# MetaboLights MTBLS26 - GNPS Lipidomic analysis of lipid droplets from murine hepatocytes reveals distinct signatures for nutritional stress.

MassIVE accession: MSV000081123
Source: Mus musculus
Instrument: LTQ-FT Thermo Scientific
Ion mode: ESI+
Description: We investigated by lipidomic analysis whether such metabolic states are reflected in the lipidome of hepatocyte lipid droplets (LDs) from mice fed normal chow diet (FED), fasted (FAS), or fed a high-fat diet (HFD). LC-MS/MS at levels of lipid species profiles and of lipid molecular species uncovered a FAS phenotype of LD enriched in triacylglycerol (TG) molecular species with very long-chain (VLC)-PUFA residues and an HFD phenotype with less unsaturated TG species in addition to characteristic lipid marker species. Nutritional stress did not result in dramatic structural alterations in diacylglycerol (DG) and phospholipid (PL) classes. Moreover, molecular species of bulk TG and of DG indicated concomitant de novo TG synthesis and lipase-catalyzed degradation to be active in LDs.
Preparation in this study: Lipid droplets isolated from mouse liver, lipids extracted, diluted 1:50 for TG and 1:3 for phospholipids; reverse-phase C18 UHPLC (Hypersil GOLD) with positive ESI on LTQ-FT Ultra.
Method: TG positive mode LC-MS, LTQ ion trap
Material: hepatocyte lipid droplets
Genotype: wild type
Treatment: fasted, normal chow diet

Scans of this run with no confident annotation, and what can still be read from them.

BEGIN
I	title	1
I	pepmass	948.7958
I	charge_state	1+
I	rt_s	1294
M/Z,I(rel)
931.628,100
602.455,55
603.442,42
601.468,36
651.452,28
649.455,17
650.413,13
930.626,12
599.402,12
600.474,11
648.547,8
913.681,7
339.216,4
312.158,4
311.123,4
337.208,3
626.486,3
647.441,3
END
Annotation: Ion formula probably C61H106NO6+. A better scan would help confirm this. Much of the strong signal is not assigned to this ion.

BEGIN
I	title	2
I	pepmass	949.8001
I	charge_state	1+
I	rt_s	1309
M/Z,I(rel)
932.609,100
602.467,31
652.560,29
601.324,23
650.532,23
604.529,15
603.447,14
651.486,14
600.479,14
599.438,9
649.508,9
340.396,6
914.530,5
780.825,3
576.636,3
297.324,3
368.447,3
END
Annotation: Ion formula probably C61H106NO6+. What was isolated is the M+1 isotope of that ion. Estimated probability 0.70.

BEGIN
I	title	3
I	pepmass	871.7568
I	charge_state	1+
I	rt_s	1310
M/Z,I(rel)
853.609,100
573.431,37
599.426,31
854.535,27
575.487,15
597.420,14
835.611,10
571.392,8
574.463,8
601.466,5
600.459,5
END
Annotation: Ion formula probably C55H100NO6+. What was isolated is the M+1 isotope of that ion.

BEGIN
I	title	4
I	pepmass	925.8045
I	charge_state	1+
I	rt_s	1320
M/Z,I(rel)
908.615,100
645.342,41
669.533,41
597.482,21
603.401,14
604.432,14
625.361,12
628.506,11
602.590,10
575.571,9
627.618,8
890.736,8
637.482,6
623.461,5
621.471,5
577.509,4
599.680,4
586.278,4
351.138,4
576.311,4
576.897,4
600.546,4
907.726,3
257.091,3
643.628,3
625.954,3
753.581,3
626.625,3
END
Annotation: Ion formula probably C59H106NO6+. What was isolated is the M+1 isotope of that ion.

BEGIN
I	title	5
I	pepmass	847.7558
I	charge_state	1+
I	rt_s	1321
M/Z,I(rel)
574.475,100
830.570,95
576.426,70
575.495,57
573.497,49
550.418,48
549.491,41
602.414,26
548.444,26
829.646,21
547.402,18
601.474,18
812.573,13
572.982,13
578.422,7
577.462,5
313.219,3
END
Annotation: Ion formula probably C53H100NO6+. What was isolated is the M+1 isotope of that ion.

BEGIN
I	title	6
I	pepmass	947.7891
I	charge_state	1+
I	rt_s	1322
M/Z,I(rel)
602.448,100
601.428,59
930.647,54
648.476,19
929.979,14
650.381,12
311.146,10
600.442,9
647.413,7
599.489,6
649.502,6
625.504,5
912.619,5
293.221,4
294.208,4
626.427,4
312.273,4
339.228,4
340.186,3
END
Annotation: Ion formula probably C61H104NO6+. What was isolated is the M+1 isotope of that ion. Estimated probability 0.65.

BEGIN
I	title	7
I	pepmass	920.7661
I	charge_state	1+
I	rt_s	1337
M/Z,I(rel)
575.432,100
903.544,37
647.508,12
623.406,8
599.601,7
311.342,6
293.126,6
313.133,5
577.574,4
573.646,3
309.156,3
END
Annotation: Ion formula probably C59H102NO6+. Estimated probability 0.57.
Peaks: 575.432 C35H59O6+ | 599.601 C38H79O4+ | 647.508 C43H67O4+

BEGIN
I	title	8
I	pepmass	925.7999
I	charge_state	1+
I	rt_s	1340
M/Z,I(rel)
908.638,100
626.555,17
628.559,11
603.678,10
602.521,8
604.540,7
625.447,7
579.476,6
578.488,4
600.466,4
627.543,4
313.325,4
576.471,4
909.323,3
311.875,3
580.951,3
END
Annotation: Ion formula probably C63H105O4+. Much of the strong signal is not assigned to this ion.

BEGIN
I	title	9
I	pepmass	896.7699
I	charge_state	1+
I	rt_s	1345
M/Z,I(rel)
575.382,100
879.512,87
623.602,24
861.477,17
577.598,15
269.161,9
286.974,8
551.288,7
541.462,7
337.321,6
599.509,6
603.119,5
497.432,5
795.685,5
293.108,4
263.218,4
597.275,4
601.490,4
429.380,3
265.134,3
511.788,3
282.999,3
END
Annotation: Ion formula probably C57H102NO6+. Much of the strong signal is not assigned to this ion.

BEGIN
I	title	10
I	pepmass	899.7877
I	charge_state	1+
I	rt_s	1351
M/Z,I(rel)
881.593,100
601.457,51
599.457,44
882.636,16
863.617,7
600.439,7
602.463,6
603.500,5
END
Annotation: Ion formula probably C57H104NO6+. What was isolated is the M+1 isotope of that ion.

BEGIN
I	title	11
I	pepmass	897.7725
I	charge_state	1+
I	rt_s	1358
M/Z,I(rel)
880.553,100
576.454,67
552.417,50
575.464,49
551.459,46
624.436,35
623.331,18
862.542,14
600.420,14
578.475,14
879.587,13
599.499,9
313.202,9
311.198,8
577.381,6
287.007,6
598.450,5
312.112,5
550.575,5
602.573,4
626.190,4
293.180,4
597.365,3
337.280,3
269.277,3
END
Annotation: Ion formula probably C57H102NO6+. What was isolated is the M+1 isotope of that ion.

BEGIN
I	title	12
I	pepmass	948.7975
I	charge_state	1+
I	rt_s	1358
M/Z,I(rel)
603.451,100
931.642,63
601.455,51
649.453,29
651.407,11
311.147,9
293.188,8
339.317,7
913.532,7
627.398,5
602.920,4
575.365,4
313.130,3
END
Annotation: Ion formula probably C61H106NO6+. A better scan would help confirm this. Much of the strong signal is not assigned to this ion.

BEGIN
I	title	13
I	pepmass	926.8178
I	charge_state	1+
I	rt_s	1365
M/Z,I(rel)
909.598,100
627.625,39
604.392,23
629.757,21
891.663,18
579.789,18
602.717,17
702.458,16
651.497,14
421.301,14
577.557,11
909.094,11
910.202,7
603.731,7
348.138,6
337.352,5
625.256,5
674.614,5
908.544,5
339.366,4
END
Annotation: Ion formula probably C59H108NO6+. Much of the strong signal is not assigned to this ion.

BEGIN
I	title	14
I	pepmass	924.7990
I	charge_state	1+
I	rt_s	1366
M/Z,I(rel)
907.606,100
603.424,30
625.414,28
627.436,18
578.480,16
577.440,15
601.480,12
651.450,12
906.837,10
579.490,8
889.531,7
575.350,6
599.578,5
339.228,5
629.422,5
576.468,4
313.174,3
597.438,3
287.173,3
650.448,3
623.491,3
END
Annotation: Ion formula probably C59H106NO6+. Much of the strong signal is not assigned to this ion.

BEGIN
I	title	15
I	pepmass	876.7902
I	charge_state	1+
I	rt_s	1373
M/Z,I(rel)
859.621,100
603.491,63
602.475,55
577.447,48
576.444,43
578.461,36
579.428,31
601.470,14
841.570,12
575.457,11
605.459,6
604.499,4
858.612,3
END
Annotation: Ion formula probably C55H104NO6+. What was isolated is the M+2 isotope of that ion.

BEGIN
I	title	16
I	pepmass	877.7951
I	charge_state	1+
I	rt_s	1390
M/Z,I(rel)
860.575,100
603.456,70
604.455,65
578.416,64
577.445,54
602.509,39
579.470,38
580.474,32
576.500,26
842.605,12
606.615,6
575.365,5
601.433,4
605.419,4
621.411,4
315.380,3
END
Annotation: Ion formula probably C54H105N2O6+. This ion alone may not settle the call. Much of the strong signal is not assigned to this ion.

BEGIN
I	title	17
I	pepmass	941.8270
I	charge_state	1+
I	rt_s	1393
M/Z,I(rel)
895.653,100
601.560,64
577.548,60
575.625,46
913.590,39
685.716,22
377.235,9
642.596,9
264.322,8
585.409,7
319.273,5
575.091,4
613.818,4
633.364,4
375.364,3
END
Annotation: Ion formula probably C59H109N2O6+. This ion alone may not settle the call. Estimated probability 0.67.
Peaks: 319.273 C20H35N2O+ | 575.625 C39H79N2+ | 577.548 C40H69N2+ | 601.560 C40H73O3+ | 685.716 C48H93O+

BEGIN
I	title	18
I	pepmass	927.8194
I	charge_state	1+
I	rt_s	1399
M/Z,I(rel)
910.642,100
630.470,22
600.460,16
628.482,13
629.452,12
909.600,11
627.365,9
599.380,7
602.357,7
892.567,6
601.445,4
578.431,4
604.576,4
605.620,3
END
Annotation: Ion formula probably C59H108NO6+. What was isolated is the M+1 isotope of that ion.

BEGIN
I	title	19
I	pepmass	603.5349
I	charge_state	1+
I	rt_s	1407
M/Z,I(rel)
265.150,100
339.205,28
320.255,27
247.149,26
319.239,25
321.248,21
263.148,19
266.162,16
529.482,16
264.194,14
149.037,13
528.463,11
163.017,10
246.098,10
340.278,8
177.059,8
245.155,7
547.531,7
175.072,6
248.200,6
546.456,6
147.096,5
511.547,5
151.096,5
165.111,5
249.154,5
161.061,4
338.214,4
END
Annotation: Ion formula probably C39H71O4+. A better scan would help confirm this. Much of the strong signal is not assigned to this ion.
